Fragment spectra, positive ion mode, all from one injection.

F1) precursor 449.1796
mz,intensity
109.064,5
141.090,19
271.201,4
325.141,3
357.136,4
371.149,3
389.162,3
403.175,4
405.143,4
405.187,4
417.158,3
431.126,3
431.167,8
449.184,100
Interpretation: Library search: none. Formula candidates: C20H31N2NaO6P+ 0.20. Precursor loses H2O to 431.167. Small ions: 141.090 C8H13O2+, 109.064 C7H9O+. Retention 316 s.

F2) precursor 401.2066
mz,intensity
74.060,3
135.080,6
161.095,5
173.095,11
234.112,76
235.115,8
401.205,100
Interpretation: Ion C22H29N2O5+, likely [M+H]+ of C22H28N2O5; structure open. Retention 312 s.
Candidates for C22H28N2O5 [M+H]+, with the chance of each: CC(Cc1ccc(OCC2CNC(=O)O2)cc1)NCC(O)COc1ccccc1 (in silico), p=0.20; none of these, p=0.80
Annotated peaks: 74.060: C3H8NO+; 135.080: C9H11O+; 161.095: C11H13O+; 173.095: C12H13O+; 234.112: C13H16NO3+; 401.205: C22H29N2O5+ precursor

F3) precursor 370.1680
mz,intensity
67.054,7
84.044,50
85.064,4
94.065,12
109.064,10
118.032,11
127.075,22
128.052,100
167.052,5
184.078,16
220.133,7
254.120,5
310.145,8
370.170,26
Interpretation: Ion C18H28NO5S+, likely [M+H]+ of C18H27NO5S; structure open. Retention 318 s.
Annotated peaks: 67.054: C5H7+; 84.044: C4H6NO+; 85.064: C5H9O+; 94.065: C6H8N+; 109.064: C7H9O+; 118.032: C4H8NOS+; 127.075: C7H11O2+; 128.052: C6H10NS+; 167.052: C9H11OS+; 184.078: C9H14NOS+; 220.133: C13H18NO2+; 254.120: C13H20NO2S+; 310.145: C16H24NO3S+ (loss of C2H4O2); 370.170: C18H28NO5S+ precursor

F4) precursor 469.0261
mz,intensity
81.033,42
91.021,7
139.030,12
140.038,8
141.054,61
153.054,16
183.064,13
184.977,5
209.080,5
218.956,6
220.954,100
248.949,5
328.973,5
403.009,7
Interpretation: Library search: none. Formula: undetermined. Small ions: 153.054 C8H9O3+, 141.054 C7H9O3+, 81.033 C5H5O+. Retention 328 s.

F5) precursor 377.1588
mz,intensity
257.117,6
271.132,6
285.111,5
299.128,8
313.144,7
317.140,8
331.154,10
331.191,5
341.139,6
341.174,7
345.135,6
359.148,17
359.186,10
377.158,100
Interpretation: Ion formula probably C20H25O7+. A better scan would help confirm this. Retention 357 s.

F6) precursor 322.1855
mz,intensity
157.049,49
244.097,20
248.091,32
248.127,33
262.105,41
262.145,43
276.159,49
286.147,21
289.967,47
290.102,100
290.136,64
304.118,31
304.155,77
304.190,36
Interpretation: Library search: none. Formula: undetermined. Retention 363 s.

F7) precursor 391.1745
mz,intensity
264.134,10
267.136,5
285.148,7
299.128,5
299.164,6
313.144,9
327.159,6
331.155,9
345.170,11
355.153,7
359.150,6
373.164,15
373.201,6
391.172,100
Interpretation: Ion C21H27O7+, likely [M+H]+ of C21H26O7; structure open. Retention 359 s.

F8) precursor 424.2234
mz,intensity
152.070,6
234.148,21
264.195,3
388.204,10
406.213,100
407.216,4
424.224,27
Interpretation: Ion C23H35ClNO4+, likely [M+H]+ of C23H34ClNO4; structure open. Retention 315 s.
Annotated peaks: 152.070: C8H10NO2+; 234.148: C14H20NO2+; 406.213: C23H33ClNO3+ (loss of H2O); 424.224: C23H35ClNO4+ precursor

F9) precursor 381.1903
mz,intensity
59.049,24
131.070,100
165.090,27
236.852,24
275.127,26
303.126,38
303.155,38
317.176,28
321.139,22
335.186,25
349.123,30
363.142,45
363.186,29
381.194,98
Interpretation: The ion is C20H29O7+. A better scan would help confirm this. Retention 347 s.

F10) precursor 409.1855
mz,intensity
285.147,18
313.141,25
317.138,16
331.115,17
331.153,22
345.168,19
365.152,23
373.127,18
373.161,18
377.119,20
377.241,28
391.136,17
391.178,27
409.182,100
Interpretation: Ion C21H29O8+, likely [M+H]+ of C21H28O8; structure open. Retention 339 s.

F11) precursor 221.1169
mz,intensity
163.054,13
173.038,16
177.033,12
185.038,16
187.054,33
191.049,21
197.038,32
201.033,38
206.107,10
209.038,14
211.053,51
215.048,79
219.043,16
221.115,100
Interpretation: The ion is C13H17O3+. May be an in-source fragment. Retention 347 s.

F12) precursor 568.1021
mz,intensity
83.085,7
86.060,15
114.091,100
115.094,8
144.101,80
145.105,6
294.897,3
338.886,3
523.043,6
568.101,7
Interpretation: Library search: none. Formula: undetermined. Small ions: 144.101 C7H14NO2+, 114.091 C6H12NO+, 86.060 C4H8NO+, 83.085 C6H11+. Retention 328 s.

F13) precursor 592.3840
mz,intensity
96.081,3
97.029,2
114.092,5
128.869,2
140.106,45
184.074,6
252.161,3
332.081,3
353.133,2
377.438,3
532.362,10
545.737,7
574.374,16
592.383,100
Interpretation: Ion formula probably C33H54NO8+. A better scan would help confirm this. Retention 361 s.
Annotated peaks: 114.092: C6H12NO+; 140.106: C8H14NO+; 184.074: C12H10NO+; 532.362: C31H50NO6+ (loss of C2H4O2); 592.383: C33H54NO8+ precursor

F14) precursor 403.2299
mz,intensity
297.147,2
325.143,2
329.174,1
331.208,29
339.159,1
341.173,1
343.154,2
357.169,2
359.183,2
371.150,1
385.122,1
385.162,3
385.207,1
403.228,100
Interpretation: Ion formula probably C18H36NaO8+. A better scan would help confirm this. Retention 352 s.
Annotated peaks: 331.208: C15H32NaO6+ (loss of C3H4O2); 403.228: C18H36NaO8+ precursor

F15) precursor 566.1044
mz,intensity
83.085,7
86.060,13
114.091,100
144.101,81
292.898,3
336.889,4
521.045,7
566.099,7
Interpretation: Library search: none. Formula: undetermined. Small ions: 144.101 C7H14NO2+, 114.091 C6H12NO+, 86.060 C4H8NO+, 83.085 C6H11+. Retention 329 s.

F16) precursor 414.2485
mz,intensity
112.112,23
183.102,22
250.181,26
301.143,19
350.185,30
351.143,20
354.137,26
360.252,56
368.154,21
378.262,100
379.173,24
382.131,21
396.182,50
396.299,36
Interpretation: Ion formula probably C21H36NO7+. A better scan would help confirm this. Retention 370 s.

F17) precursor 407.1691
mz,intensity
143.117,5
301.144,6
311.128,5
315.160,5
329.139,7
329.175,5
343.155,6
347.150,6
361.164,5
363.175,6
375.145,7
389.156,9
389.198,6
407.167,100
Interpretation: Ion formula probably C21H27O8+. Retention 360 s.

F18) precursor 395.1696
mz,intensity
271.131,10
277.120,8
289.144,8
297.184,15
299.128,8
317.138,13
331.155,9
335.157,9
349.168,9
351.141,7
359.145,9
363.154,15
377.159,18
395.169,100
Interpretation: Ion C20H27O8+, likely [M+H]+ of C20H26O8; structure open. Retention 328 s.

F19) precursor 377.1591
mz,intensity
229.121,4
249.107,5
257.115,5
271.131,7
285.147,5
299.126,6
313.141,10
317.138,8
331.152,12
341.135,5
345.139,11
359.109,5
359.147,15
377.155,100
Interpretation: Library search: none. Formula: undetermined. Precursor loses H2O to 359.147, CH2O2 to 331.152, C2H4O2 to 317.138, CH2O2 + H2O to 313.141. Retention 312 s.

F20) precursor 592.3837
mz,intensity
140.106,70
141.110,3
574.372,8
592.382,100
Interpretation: Ion formula probably C33H54NO8+. A better scan would help confirm this. Retention 311 s.
Annotated peaks: 140.106: C8H14NO+; 574.372: C33H52NO7+ (loss of H2O); 592.382: C33H54NO8+ precursor

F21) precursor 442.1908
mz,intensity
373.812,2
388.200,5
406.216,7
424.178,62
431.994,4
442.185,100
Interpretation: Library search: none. Formula candidates: C17H32NO12+ 0.84. If right, neutral C17H31NO12, [M+H]+. Precursor loses H2O to 424.178. Retention 329 s.

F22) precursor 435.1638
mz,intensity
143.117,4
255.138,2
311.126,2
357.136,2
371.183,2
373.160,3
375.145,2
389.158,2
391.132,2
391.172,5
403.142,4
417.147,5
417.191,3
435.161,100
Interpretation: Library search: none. Formula: undetermined. Precursor loses CO2 to 391.172. Small ions: 143.117 C7H15N2O+. Retention 311 s.

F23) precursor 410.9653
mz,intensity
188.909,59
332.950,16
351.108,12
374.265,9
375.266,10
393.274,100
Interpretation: Reads as inorganic or metal-containing ion. A better scan would help confirm this. Retention 343 s.

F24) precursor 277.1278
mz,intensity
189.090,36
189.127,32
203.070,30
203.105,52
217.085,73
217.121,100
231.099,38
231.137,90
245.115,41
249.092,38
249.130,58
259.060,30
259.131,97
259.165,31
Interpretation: Ion formula probably C12H21O7+. A better scan would help confirm this. Retention 363 s.

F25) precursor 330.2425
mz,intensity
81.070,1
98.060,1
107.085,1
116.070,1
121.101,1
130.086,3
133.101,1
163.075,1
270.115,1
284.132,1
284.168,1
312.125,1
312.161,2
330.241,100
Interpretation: Ion formula probably C21H32NO2+. Retention 338 s.
Annotated peaks: 81.070: C6H9+; 98.060: C5H8NO+; 107.085: C8H11+; 116.070: C5H10NO2+; 121.101: C9H13+; 130.086: C6H12NO2+; 133.101: C10H13+; 163.075: C10H11O2+; 330.241: C21H32NO2+ precursor

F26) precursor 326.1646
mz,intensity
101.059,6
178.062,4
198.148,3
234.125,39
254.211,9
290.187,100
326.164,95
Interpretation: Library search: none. Formula: undetermined. Precursor loses HCl to 290.187. Small ions: 101.059 C5H9O2+. Retention 344 s.

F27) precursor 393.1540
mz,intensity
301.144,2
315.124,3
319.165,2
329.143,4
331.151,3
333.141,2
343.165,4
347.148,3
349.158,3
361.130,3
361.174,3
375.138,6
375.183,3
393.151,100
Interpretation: Ion formula probably C20H25O8+. Retention 322 s.

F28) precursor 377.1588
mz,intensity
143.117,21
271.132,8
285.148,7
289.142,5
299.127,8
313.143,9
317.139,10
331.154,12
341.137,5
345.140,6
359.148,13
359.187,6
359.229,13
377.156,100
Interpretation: Ion C20H25O7+, likely [M+H]+ of C20H24O7; structure open. Retention 334 s.

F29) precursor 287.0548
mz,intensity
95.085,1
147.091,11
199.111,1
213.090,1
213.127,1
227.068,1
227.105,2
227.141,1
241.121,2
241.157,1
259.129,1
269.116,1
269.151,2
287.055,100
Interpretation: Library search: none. Formula: undetermined. Retention 332 s.

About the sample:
Source given for the study: environmental samples
MS platform: LTQ Orbitrap Elite
Study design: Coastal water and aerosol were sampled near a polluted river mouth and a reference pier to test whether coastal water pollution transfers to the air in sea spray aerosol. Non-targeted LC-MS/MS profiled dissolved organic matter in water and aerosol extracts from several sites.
Extract: PPL solid-phase extraction
Setting: surf zone
Material: seawater or river water
Method: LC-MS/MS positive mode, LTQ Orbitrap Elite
Latitude and longitude as deposited: 32.63 N, 117.14 W
Dataset: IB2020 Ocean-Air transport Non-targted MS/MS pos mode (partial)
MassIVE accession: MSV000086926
